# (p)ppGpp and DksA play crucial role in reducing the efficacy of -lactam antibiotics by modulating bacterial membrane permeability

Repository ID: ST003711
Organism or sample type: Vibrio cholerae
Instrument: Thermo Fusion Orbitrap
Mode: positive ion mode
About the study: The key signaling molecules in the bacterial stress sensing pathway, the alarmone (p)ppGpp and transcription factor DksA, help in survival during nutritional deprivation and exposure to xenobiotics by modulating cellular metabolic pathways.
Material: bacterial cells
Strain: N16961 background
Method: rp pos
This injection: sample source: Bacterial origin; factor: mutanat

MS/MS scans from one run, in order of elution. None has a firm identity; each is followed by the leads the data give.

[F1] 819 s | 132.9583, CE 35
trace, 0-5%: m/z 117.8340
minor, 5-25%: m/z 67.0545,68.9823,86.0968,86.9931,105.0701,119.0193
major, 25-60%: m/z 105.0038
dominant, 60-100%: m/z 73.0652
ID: No formula scored well. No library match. The spectrum may be mixed.

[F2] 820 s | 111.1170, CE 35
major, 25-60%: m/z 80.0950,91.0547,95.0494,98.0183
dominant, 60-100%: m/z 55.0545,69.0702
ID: The ion is C8H15+.

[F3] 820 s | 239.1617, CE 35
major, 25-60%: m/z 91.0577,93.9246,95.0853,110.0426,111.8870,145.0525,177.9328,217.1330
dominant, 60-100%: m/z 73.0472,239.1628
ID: Likely siloxane background ion. This scan alone may not settle the call. Confidence 0.93. The spectrum may be mixed.

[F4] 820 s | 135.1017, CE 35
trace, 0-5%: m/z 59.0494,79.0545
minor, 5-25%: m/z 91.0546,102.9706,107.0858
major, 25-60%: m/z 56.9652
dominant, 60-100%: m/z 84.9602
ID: Tentative composition C6H15O3+. Some main peaks are unassigned, so the spectrum may be mixed. The spectrum may be mixed.

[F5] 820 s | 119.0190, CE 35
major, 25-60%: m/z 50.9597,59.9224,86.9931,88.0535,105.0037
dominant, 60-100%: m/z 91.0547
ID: Reads as magnesium adduct ion (MgC2H7O4+). This scan alone may not settle the call. Confidence 0.73.

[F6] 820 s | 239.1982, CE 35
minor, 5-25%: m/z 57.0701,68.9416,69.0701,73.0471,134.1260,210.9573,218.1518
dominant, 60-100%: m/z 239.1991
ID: Likely siloxane background ion. This scan alone may not settle the call. Confidence 0.93.

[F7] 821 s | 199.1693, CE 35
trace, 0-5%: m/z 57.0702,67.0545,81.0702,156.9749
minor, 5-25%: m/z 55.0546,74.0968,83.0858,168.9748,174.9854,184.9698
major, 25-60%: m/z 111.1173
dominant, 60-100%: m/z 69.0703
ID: Likely formula C12H22O2 ([M+H]+, ion C12H23O2+). Confidence 0.87.
Peak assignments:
- m/z 55.0546 C4H7+
- m/z 57.0702 C4H9+
- m/z 69.0703 C5H9+
- m/z 83.0858 C6H11+
- m/z 111.1173 C8H15+ (loss of C4H8O2)

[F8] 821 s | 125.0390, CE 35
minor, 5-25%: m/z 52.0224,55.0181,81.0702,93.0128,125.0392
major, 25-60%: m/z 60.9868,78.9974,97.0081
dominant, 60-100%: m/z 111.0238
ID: Reads as aluminium adduct ion (AlC2H10O4+). Confidence 0.86.

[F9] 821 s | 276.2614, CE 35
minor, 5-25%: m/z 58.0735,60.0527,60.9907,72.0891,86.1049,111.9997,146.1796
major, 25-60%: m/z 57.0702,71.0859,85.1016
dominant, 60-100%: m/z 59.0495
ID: Likely formula C16H34O3 ([M+H]+, ion C16H35O3+). The selected precursor is its M+1 isotope peak. Confidence 0.92.

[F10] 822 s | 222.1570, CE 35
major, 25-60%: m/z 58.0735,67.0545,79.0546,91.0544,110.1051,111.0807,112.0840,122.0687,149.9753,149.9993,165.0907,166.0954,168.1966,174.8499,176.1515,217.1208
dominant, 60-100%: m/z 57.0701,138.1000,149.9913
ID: The ion is C14H21O2+. The selected precursor is its M+1 isotope peak.

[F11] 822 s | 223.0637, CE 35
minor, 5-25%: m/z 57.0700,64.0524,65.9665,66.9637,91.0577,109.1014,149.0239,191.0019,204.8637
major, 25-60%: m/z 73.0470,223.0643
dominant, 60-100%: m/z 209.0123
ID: Likely metal adduct ion. Confidence 0.55.

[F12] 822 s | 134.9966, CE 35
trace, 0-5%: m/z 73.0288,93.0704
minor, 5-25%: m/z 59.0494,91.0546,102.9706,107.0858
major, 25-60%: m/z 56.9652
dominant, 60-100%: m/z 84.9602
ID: Reads as calcium adduct ion (CaC2H7O4+). Confidence 0.78. The spectrum may be mixed.

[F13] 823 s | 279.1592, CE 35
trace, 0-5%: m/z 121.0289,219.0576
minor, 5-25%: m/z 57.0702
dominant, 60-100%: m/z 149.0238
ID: Likely Dibutyl phthalate, CCCCOC(=O)c1ccccc1C(=O)OCCCC or a close isomer (C16H22O4, [M+H]+). Class: Benzene and substituted derivatives. Confidence 0.82.
Peak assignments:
- m/z 57.0702 C4H9+
- m/z 149.0238 C8H5O3+
Ranked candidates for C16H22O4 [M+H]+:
- Dibutyl phthalate, CCCCOC(=O)c1ccccc1C(=O)OCCCC: 0.82
- Diisobutyl phthalate, CC(C)COC(=O)c1ccccc1C(=O)OCC(C)C: 0.06
- none of these: 0.12

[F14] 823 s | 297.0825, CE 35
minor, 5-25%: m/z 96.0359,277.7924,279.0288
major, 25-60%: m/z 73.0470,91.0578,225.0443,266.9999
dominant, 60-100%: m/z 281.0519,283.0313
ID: Reads as iron adduct ion (FeC10H25O4S+). Confidence 0.68. The spectrum may be mixed.

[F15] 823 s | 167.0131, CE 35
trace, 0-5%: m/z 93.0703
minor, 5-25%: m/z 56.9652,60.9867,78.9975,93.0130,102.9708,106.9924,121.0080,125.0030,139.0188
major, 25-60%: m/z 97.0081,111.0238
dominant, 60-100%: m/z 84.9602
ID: Reads as calcium adduct ion (CaC5H7N2O2+). Confidence 0.70.

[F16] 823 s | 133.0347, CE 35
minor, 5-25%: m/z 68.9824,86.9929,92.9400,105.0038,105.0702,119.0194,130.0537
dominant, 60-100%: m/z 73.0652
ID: Reads as magnesium adduct ion (MgC3H9O4+). Confidence 0.97. The spectrum may be mixed.

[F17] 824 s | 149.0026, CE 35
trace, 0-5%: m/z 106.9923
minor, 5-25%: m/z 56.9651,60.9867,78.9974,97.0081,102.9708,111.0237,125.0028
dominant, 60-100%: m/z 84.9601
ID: Reads as calcium adduct ion (CaC5H5N2O+). Confidence 0.70.

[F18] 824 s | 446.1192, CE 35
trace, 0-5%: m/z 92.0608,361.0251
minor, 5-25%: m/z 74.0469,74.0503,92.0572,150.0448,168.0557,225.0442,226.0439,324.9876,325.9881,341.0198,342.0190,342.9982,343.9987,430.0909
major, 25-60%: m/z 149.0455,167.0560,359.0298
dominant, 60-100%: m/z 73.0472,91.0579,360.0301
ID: Likely siloxane background ion. Confidence 0.95.

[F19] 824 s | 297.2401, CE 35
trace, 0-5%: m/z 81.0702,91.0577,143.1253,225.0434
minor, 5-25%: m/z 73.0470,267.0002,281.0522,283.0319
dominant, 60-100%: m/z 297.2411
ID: The ion is C16H34NaO3+. Another ion of the same compound would help confirm this.

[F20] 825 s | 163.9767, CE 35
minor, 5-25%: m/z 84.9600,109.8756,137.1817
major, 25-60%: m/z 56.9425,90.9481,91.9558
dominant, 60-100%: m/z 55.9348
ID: Likely inorganic or metal-containing ion. Confidence 0.80.

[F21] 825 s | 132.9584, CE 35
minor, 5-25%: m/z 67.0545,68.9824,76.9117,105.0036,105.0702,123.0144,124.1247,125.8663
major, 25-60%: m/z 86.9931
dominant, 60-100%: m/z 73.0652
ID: No formula scored well. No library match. The spectrum may be mixed.

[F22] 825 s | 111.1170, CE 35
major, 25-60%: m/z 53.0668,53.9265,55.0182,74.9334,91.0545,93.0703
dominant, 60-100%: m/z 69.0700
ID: Tentative composition C8H15+. Some main peaks are unassigned, so the spectrum may be mixed. The spectrum may be mixed.
